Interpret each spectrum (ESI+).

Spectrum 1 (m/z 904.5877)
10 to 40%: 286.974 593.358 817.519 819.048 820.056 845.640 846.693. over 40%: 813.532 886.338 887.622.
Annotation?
Best ion formula, uncertain: C47H87NO13P+. Some main peaks are unassigned, so the spectrum may be mixed. Eluted at 2276 s.

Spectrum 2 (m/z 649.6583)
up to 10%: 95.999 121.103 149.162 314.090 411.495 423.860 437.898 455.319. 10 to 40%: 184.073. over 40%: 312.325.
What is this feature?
Best ion formula, uncertain: C42H85N2O2+. Estimated probability 0.75. Eluted at 2284 s.

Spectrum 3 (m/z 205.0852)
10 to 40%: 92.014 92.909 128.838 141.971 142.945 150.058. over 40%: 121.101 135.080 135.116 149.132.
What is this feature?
Best ion formula, uncertain: C12H13O3+. Eluted at 2284 s.

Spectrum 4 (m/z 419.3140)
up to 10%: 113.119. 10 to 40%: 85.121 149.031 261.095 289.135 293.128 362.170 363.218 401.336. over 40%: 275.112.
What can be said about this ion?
Best ion formula, uncertain: C26H43O4+. This scan alone may not settle the call. Some main peaks are unassigned, so the spectrum may be mixed. Eluted at 2287 s.

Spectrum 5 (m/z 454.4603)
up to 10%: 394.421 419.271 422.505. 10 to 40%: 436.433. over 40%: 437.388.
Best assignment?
Best ion formula, uncertain: C29H60NO2+. Some main peaks are unassigned, so the spectrum may be mixed. Eluted at 2293 s.

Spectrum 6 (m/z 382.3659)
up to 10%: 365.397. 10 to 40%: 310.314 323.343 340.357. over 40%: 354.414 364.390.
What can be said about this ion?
The ion is C24H48NO2+. This scan alone may not settle the call. Some main peaks are unassigned, so the spectrum may be mixed. Eluted at 2294 s.

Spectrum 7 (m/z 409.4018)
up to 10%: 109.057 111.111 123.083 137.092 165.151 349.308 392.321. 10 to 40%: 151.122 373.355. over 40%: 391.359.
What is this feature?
The ion is C27H53O2+. This scan alone may not settle the call. Some main peaks are unassigned, so the spectrum may be mixed. Eluted at 2295 s.

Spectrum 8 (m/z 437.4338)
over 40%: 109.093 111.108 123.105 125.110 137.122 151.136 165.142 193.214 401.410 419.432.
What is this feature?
The ion is C29H57O2+. This scan alone may not settle the call. Some main peaks are unassigned, so the spectrum may be mixed. Eluted at 2307 s.

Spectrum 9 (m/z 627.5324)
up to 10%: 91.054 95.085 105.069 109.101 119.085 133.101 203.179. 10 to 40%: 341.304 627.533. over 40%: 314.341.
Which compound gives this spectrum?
Best ion formula, uncertain: C41H71O4+. Some main peaks are unassigned, so the spectrum may be mixed. Eluted at 2308 s.

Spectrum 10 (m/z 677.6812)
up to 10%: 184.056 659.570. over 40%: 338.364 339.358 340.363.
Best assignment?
Best ion formula, uncertain: C44H87N2O2+. What was isolated is the M+2 isotope of that ion. Eluted at 2311 s.

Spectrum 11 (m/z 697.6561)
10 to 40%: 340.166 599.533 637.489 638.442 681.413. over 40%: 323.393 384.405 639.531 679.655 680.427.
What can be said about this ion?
The ion is C44H86N2NaO2+. Another ion of the same compound would help confirm this. Some main peaks are unassigned, so the spectrum may be mixed. Eluted at 2316 s.

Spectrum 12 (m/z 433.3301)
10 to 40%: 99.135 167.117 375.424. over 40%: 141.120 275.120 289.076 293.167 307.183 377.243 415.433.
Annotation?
Best ion formula, uncertain: C27H45O4+. This scan alone may not settle the call. Some main peaks are unassigned, so the spectrum may be mixed. Eluted at 2328 s.

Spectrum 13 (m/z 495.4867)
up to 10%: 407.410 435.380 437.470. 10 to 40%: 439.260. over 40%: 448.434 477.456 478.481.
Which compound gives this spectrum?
The ion is C31H63N2O2+. This scan alone may not settle the call. Eluted at 2333 s.

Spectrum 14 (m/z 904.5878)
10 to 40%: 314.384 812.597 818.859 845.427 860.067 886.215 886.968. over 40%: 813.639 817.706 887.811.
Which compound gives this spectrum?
Best ion formula, uncertain: C47H87NO13P+. Some main peaks are unassigned, so the spectrum may be mixed. Eluted at 2340 s.

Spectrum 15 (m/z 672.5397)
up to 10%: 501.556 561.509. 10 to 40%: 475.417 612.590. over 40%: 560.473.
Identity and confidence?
Best ion formula, uncertain: C38H74NO8+. This scan alone may not settle the call. Eluted at 2342 s.

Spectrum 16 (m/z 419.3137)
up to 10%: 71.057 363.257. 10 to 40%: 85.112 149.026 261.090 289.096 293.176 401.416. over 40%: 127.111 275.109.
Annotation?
The ion is C26H43O4+. This scan alone may not settle the call. Some main peaks are unassigned, so the spectrum may be mixed. Eluted at 2348 s.

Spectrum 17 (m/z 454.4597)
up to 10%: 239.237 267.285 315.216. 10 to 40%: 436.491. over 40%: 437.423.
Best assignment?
Best ion formula, uncertain: C29H60NO2+. Eluted at 2355 s.

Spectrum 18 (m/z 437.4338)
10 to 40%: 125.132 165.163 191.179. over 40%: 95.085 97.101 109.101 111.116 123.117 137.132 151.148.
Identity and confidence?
Likely formula C29H56O2 ([M+H]+, ion C29H57O2+). Estimated probability 0.86. Eluted at 2369 s.

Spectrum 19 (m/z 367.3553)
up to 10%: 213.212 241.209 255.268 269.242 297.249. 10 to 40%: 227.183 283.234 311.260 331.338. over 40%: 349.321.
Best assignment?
Best ion formula, uncertain: C24H47O2+. This scan alone may not settle the call. Some main peaks are unassigned, so the spectrum may be mixed. Eluted at 2376 s.

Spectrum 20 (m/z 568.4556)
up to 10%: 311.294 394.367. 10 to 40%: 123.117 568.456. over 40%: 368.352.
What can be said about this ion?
Likely formula C33H61NO6 ([M+H]+, ion C33H62NO6+). Estimated probability 0.83. Eluted at 2379 s.
Candidates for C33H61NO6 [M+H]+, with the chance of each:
- CCCCCCCCCCCCCCCCCC(=O)OCCN1C(C)(C)CC(OC(=O)CCC(=O)O)CC1(C)C (in silico) (0.21)
- not listed (0.79)

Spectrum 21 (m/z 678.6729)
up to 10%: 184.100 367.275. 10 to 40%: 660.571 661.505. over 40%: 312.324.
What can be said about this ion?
Likely the lipid Cer 44:1;O2 (C44H87NO3, [M+H]+). Estimated probability 0.79. Eluted at 2386 s.

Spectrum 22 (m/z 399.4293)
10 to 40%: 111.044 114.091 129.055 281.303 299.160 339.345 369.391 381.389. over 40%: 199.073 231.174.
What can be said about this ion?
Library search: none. Formula: undetermined. By mass alone: 129.055 C6H9O3+. Eluted at 2386 s.

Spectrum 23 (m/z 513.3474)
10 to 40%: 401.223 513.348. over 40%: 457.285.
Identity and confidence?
Best ion formula, uncertain: C32H50O3P+. Estimated probability 0.72. Eluted at 2387 s.
Candidates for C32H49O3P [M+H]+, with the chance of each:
- CC(C)COp1oc2c(C(C)(C)C)cc(C(C)(C)C)cc2c2cc(C(C)(C)C)cc(C(C)(C)C)c2o1 (0.12)
- CCCCOp1oc2c(C(C)(C)C)cc(C(C)(C)C)cc2c2cc(C(C)(C)C)cc(C(C)(C)C)c2o1 (in silico) (0.08)
- CC(C)COp1oc2c(CC(C)C)cc(CC(C)C)cc2c2cc(CC(C)C)cc(CC(C)C)c2o1 (0.04)
- not listed (0.76)

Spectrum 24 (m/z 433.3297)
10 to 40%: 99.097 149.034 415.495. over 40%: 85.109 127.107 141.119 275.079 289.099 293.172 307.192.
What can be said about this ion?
Best ion formula, uncertain: C27H45O4+. This scan alone may not settle the call. Some main peaks are unassigned, so the spectrum may be mixed. Eluted at 2393 s.

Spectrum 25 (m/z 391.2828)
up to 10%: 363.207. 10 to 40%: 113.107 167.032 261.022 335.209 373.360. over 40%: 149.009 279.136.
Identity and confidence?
Best ion formula, uncertain: C24H39O4+. This scan alone may not settle the call. Some main peaks are unassigned, so the spectrum may be mixed. Eluted at 2394 s.

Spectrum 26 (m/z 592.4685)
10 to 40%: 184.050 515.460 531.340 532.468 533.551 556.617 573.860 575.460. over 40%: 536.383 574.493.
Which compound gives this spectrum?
The ion is C32H67NO6P+. This scan alone may not settle the call. Eluted at 2398 s.

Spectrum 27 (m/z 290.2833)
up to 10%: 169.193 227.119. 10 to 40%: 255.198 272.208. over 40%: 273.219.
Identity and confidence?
Best ion formula, uncertain: C20H36N+. Some main peaks are unassigned, so the spectrum may be mixed. Eluted at 2410 s.

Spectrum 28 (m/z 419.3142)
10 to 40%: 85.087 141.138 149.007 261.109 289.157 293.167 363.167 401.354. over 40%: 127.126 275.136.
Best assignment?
The ion is C26H43O4+. This scan alone may not settle the call. Some main peaks are unassigned, so the spectrum may be mixed. Eluted at 2416 s.

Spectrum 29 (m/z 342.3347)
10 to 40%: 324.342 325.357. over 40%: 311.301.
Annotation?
The ion is C21H44NO2+. This scan alone may not settle the call. Some main peaks are unassigned, so the spectrum may be mixed. Eluted at 2423 s.

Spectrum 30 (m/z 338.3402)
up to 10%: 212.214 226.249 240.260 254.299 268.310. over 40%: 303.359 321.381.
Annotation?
The ion is C22H44NO+. This scan alone may not settle the call. Some main peaks are unassigned, so the spectrum may be mixed. Eluted at 2428 s.

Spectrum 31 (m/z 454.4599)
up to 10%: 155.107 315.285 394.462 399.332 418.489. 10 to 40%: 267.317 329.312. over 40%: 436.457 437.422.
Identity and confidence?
Best ion formula, uncertain: C29H60NO2+. Eluted at 2431 s.

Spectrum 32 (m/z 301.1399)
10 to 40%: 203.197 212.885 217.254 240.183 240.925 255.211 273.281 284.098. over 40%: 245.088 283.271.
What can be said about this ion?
Best ion formula, uncertain: C16H22NaO4+. This scan alone may not settle the call. Some main peaks are unassigned, so the spectrum may be mixed. Eluted at 2432 s.

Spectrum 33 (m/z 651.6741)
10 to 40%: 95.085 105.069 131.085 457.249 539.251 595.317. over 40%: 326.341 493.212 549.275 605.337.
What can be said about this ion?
The ion at 326.341 would be the monomer if this is a proton-bound dimer. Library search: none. Formula: undetermined. By mass alone: 131.085 C10H11+, 105.069 C8H9+, 95.085 C7H11+. Eluted at 2440 s.

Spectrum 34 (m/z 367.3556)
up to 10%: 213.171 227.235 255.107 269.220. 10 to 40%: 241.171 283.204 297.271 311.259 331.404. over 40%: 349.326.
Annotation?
Best ion formula, uncertain: C24H47O2+. Some main peaks are unassigned, so the spectrum may be mixed. Eluted at 2443 s.

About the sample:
Sample origin: Homo sapiens
Mass spectrometer: LTQ Orbitrap Velos
Preparation in this study: MPLEx chloroform/methanol extraction, lipid (organic) phase analysed by LC-MS/MS on LTQ Orbitrap Velos, HSS T3 column, positive mode.
Material: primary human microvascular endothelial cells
Time: 0 h
Treatment: mock infection
Method: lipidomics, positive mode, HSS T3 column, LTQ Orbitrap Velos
Extract: MPLEx chloroform phase (lipids)
Title: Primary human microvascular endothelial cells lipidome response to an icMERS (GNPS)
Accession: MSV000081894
